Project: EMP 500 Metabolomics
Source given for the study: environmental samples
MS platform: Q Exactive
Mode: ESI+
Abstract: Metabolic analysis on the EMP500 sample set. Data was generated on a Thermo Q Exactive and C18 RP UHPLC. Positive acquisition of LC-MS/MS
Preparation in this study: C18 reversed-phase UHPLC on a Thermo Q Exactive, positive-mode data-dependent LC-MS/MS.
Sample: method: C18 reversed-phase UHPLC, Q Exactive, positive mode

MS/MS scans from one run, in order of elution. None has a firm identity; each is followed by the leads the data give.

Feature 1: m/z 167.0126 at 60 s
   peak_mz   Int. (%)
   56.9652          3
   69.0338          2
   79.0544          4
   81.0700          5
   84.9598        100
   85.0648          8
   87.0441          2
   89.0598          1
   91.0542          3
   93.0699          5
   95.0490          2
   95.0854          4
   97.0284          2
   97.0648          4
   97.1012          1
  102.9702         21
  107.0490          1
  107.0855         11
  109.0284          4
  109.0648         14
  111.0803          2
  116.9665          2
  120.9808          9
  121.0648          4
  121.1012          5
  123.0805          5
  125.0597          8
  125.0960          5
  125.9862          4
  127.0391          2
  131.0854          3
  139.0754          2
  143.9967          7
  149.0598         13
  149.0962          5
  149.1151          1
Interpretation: Likely calcium adduct ion: CaC5H7N2O2+. (p = 0.54)

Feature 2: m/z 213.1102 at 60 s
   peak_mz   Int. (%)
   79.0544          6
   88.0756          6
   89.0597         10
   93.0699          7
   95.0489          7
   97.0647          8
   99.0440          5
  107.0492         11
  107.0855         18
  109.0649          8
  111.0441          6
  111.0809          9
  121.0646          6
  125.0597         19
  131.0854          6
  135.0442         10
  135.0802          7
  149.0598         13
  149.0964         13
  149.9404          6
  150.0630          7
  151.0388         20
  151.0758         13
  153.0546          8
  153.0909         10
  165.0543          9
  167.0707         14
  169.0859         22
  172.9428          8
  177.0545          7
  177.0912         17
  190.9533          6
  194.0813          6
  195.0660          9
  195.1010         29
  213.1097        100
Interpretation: Best ion formula, uncertain: C9H18NaO4+. The call may need more than this one scan.

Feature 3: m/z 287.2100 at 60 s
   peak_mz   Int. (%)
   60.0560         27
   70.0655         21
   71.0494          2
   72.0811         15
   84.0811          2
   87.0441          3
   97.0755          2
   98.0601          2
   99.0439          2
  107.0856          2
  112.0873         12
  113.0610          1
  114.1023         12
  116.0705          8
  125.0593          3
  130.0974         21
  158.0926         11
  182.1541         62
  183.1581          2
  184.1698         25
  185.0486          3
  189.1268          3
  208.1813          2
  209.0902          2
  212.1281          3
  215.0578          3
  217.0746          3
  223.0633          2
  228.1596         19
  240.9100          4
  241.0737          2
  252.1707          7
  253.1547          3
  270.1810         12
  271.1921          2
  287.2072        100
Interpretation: Likely formula C13H26N4O3 ([M+H]+, ion C13H27N4O3+). (p = 0.72).
Peak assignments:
  m/z 70.0655 C4H8N+
  m/z 72.0811 C4H10N+
  m/z 87.0441 C4H7O2+
  m/z 112.0873 C5H10N3+
  m/z 114.1023 C5H12N3+
  m/z 116.0705 C5H10NO2+
  m/z 125.0593 C7H9O2+
  m/z 130.0974 C5H12N3O+
  m/z 158.0926 C6H12N3O2+
  m/z 182.1541 C11H20NO+
  m/z 184.1698 C11H22NO+
  m/z 212.1281 C11H18NO3+ (loss of C2H9N3)
  m/z 228.1596 C12H22NO3+ (loss of CH5N3)
  m/z 252.1707 C13H22N3O2+ (loss of H2O + NH3)
  m/z 270.1810 C13H24N3O3+ (loss of NH3)
  m/z 287.2072 precursor

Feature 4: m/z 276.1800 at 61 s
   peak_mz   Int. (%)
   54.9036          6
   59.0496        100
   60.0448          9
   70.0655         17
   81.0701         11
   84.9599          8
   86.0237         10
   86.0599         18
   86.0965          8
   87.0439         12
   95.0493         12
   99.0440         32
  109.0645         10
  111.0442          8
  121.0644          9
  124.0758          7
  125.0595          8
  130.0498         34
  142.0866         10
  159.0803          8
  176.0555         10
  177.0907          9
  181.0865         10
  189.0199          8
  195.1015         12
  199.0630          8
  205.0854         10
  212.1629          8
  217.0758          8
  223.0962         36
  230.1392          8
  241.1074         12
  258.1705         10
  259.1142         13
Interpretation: Best ion formula, uncertain: C13H26NO5+. (p = 0.76).
Peak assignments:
  m/z 59.0496 C3H7O+
  m/z 60.0448 C2H6NO+
  m/z 70.0655 C4H8N+
  m/z 81.0701 C6H9+
  m/z 86.0237 C3H4NO2+
  m/z 86.0599 C4H8NO+
  m/z 86.0965 C5H12N+
  m/z 87.0439 C4H7O2+
  m/z 95.0493 C6H7O+
  m/z 99.0440 C5H7O2+
  m/z 109.0645 C7H9O+
  m/z 111.0442 C6H7O2+
  m/z 121.0644 C8H9O+
  m/z 124.0758 C7H10NO+
  m/z 125.0595 C7H9O2+
  m/z 130.0498 C5H8NO3+
  m/z 142.0866 C7H12NO2+
  m/z 159.0803 C11H11O+
  m/z 176.0555 C6H10NO5+
  m/z 177.0907 C11H13O2+ (loss of C2H13NO3)
  m/z 181.0865 C10H13O3+ (loss of C3H13NO2)
  m/z 195.1015 C11H15O3+ (loss of C2H11NO2)
  m/z 230.1392 C11H20NO4+ (loss of C2H6O)
  m/z 258.1705 C13H24NO4+ (loss of H2O)

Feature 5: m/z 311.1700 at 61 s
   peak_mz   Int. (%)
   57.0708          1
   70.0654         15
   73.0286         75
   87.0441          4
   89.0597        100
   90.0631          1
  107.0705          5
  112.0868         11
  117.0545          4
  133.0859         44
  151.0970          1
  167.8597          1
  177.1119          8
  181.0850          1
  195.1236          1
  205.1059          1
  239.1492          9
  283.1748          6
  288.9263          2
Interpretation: Small ions: 89.0597 C4H9O2+, 73.0286 C3H5O2+, 70.0654 C4H8N+. Commonly read as 89.0597 (polyethylene glycol unit), though other structures fit.

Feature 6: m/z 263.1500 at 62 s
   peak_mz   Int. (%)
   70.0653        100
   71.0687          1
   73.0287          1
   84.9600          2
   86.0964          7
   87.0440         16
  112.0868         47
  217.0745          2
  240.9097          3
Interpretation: Best ion formula, uncertain: C13H19N4O2+. Another ion of the same compound would help confirm this. (p = 0.81).
Peak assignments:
  m/z 70.0653 C4H8N+
  m/z 86.0964 C5H12N+
  m/z 87.0440 C4H7O2+
  m/z 112.0868 C5H10N3+

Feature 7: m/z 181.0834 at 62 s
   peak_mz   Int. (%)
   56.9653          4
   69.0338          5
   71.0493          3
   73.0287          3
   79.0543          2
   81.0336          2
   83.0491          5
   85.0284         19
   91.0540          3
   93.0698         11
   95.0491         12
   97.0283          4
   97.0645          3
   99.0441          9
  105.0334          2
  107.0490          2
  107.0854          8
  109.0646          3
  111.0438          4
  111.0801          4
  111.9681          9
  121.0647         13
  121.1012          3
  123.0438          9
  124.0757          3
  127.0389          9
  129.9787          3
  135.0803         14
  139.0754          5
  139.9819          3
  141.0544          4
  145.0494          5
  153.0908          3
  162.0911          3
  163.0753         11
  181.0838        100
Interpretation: Small ions: 85.0284 C4H5O2+, 73.0287 C3H5O2+, 71.0493 C4H7O+, 69.0338 C4H5O+.

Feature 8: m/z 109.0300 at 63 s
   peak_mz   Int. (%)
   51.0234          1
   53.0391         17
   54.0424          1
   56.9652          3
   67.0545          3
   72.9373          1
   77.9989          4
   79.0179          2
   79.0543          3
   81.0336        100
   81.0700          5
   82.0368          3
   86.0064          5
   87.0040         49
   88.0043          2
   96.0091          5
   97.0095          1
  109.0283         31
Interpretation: Likely formula C6H4O2 ([M+H]+, ion C6H5O2+). (p = 0.80).
Peak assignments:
  m/z 53.0391 C4H5+ (loss of C2O2)
  m/z 81.0336 C5H5O+ (loss of CO)
  m/z 109.0283 precursor
Chance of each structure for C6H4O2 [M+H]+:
  30% 1,4-benzoquinone, O=C1C=CC(=O)C=C1
  7% 1,2-Benzoquinone, O=C1C=CC=CC1=O
  4% 7-oxabicyclo[2.2.1]hepta-3,5-dien-2-one, O=C1C=C2C=CC1O2
  59% other

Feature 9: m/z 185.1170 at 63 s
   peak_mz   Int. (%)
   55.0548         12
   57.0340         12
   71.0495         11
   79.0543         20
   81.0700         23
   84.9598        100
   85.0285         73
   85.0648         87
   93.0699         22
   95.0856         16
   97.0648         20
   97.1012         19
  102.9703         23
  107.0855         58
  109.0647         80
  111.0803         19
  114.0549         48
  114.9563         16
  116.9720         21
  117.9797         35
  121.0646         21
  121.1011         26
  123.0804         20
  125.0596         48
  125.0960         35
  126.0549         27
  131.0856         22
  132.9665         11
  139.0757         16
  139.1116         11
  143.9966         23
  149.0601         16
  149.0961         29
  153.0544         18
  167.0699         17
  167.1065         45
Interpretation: Likely formula C10H16O3 ([M+H]+, ion C10H17O3+). (p = 0.83).
Peak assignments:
  m/z 55.0548 C4H7+
  m/z 57.0340 C3H5O+
  m/z 71.0495 C4H7O+
  m/z 79.0543 C6H7+
  m/z 81.0700 C6H9+
  m/z 85.0285 C4H5O2+
  m/z 85.0648 C5H9O+
  m/z 93.0699 C7H9+ (loss of C3H8O3)
  m/z 95.0856 C7H11+ (loss of C3H6O3)
  m/z 97.0648 C6H9O+ (loss of C4H8O2)
  m/z 97.1012 C7H13+ (loss of C3H4O3)
  m/z 107.0855 C8H11+ (loss of C2H6O3)
  m/z 109.0647 C7H9O+ (loss of C3H8O2)
  m/z 111.0803 C7H11O+ (loss of C3H6O2)
  m/z 121.0646 C8H9O+ (loss of C2H8O2)
  m/z 121.1011 C9H13+ (loss of CH2O2 + H2O)
  m/z 123.0804 C8H11O+ (loss of C2H6O2)
  m/z 125.0596 C7H9O2+ (loss of C3H8O)
  m/z 125.0960 C8H13O+ (loss of C2H4O2)
  m/z 131.0856 C10H11+ (loss of 3 H2O)
  m/z 139.0757 C8H11O2+ (loss of C2H6O)
  m/z 139.1116 C9H15O+ (loss of CH2O2)
  m/z 149.0961 C10H13O+ (loss of 2 H2O)
  m/z 167.1065 C10H15O2+ (loss of H2O)

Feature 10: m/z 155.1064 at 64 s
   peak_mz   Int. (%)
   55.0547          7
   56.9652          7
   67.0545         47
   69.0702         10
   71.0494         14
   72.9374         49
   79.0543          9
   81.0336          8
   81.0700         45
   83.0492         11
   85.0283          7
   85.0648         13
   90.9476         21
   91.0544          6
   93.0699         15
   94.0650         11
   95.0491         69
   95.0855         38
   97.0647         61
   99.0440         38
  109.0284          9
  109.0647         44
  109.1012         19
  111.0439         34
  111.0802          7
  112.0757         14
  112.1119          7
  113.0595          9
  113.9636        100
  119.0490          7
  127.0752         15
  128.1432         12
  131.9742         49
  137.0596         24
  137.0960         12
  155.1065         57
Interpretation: Likely formula C9H14O2 ([M+H]+, ion C9H15O2+). (p = 0.89).
Peak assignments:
  m/z 55.0547 C4H7+
  m/z 67.0545 C5H7+ (loss of C4H8O2)
  m/z 69.0702 C5H9+ (loss of C4H6O2)
  m/z 71.0494 C4H7O+ (loss of C5H8O)
  m/z 79.0543 C6H7+ (loss of C3H8O2)
  m/z 81.0336 C5H5O+ (loss of C4H10O)
  m/z 81.0700 C6H9+ (loss of C3H6O2)
  m/z 83.0492 C5H7O+ (loss of C4H8O)
  m/z 85.0283 C4H5O2+ (loss of C5H10)
  m/z 85.0648 C5H9O+ (loss of C4H6O)
  m/z 91.0544 C7H7+ (loss of C2H8O2)
  m/z 93.0699 C7H9+ (loss of C2H6O2)
  m/z 95.0491 C6H7O+ (loss of C3H8O)
  m/z 95.0855 C7H11+ (loss of C2H4O2)
  m/z 97.0647 C6H9O+ (loss of C3H6O)
  m/z 99.0440 C5H7O2+ (loss of C4H8)
  m/z 109.0647 C7H9O+ (loss of C2H6O)
  m/z 109.1012 C8H13+ (loss of CH2O2)
  m/z 111.0439 C6H7O2+ (loss of C3H8)
  m/z 111.0802 C7H11O+ (loss of C2H4O)
  m/z 113.0595 C6H9O2+ (loss of C3H6)
  m/z 127.0752 C7H11O2+ (loss of C2H4)
  m/z 137.0960 C9H13O+ (loss of H2O)
  m/z 155.1065 precursor

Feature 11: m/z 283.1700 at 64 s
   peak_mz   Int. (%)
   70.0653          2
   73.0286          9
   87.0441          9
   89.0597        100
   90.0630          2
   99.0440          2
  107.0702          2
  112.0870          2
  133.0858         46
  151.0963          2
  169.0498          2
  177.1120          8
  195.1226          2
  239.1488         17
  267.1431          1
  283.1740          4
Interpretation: Small ions: 89.0597 C4H9O2+, 87.0441 C4H7O2+, 73.0286 C3H5O2+. Commonly read as 89.0597 (polyethylene glycol unit), though other structures fit.

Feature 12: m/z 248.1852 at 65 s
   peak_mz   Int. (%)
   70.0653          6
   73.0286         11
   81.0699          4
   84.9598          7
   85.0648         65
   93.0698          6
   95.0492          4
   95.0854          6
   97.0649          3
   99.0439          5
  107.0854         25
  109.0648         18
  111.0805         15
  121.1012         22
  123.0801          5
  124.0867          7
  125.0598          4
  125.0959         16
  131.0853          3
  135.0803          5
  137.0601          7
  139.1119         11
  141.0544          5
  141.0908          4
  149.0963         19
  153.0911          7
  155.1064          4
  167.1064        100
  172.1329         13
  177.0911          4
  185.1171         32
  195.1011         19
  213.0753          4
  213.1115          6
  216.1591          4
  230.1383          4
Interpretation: Likely formula C12H22O4 ([M+NH4]+, ion C12H26NO4+). (p = 0.82).
Peak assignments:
  m/z 73.0286 C3H5O2+
  m/z 81.0699 C6H9+
  m/z 85.0648 C5H9O+
  m/z 93.0698 C7H9+
  m/z 95.0492 C6H7O+
  m/z 95.0854 C7H11+
  m/z 99.0439 C5H7O2+
  m/z 107.0854 C8H11+
  m/z 109.0648 C7H9O+
  m/z 111.0805 C7H11O+
  m/z 121.1012 C9H13+
  m/z 123.0801 C8H11O+
  m/z 125.0598 C7H9O2+
  m/z 125.0959 C8H13O+
  m/z 135.0803 C9H11O+
  m/z 139.1119 C9H15O+
  m/z 149.0963 C10H13O+ (loss of C2H13NO3)
  m/z 153.0911 C9H13O2+ (loss of C3H13NO2)
  m/z 155.1064 C9H15O2+ (loss of C3H11NO2)
  m/z 167.1064 C10H15O2+ (loss of C2H11NO2)
  m/z 172.1329 C9H18NO2+ (loss of C3H8O2)
  m/z 185.1171 C10H17O3+ (loss of C2H9NO)

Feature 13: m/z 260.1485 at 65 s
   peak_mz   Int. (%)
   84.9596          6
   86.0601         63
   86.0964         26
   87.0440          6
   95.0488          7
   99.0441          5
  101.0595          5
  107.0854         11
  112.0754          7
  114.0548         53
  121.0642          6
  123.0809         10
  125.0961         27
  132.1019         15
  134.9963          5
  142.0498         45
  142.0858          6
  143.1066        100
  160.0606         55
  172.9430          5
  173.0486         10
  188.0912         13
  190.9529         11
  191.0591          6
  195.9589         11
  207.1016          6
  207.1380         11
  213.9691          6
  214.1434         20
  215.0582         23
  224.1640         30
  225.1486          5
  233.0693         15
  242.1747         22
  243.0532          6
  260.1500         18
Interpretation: Best ion formula, uncertain: C12H22NO5+. (p = 0.66).
Peak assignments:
  m/z 86.0601 C4H8NO+
  m/z 86.0964 C5H12N+
  m/z 87.0440 C4H7O2+
  m/z 95.0488 C6H7O+
  m/z 99.0441 C5H7O2+
  m/z 101.0595 C5H9O2+
  m/z 107.0854 C8H11+
  m/z 112.0754 C6H10NO+
  m/z 114.0548 C5H8NO2+
  m/z 121.0642 C8H9O+
  m/z 123.0809 C8H11O+
  m/z 125.0961 C8H13O+
  m/z 132.1019 C6H14NO2+
  m/z 142.0498 C6H8NO3+
  m/z 142.0858 C7H12NO2+
  m/z 143.1066 C8H15O2+
  m/z 160.0606 C6H10NO4+
  m/z 188.0912 C8H14NO4+ (loss of C4H8O)
  m/z 207.1016 C12H15O3+ (loss of 2 H2O + NH3)
  m/z 214.1434 C11H20NO3+ (loss of CH2O2)
  m/z 260.1500 precursor

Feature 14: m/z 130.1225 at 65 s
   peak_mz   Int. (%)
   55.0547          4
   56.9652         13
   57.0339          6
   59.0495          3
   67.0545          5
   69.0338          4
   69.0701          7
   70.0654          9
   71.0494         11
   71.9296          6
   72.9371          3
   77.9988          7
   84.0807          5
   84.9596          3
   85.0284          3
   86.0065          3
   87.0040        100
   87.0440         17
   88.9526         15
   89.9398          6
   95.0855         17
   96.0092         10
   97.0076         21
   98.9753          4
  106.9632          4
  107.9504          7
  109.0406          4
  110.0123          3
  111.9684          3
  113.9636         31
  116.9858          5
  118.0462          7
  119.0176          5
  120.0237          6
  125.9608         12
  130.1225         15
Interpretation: Ion formula C7H16NO+; adduct and structure open. Some main peaks are unassigned, so the spectrum may be mixed.

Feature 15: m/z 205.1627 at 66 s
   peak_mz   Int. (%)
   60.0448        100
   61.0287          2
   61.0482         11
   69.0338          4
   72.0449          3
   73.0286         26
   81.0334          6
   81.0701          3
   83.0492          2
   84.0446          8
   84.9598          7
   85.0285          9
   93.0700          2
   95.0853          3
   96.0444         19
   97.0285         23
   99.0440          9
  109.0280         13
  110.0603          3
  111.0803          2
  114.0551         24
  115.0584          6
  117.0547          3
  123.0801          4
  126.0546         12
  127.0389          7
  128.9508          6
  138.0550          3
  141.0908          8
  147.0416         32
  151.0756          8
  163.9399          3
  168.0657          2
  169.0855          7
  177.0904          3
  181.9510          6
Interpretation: Best ion formula, uncertain: C10H22NO3+. What was isolated is the M+1 isotope of that ion. (p = 0.86)

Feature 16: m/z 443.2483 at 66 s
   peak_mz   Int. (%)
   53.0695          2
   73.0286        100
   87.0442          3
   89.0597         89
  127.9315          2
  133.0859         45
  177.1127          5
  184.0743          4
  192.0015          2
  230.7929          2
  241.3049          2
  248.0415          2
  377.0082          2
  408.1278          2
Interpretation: Likely formula C19H38O11 ([M+H]+, ion C19H39O11+). (p = 0.76).
Peak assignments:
  m/z 73.0286 C3H5O2+
  m/z 89.0597 C4H9O2+
  m/z 133.0859 C6H13O3+
  m/z 177.1127 C8H17O4+
Chance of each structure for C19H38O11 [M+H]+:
  17% O=COCCOCCOCCOCCOCCOCCOCCOCCOCCO (in silico)
  5% O=C(O)CCOCCOCCOCCOCCOCCOCCOCCOCCO
  78% other
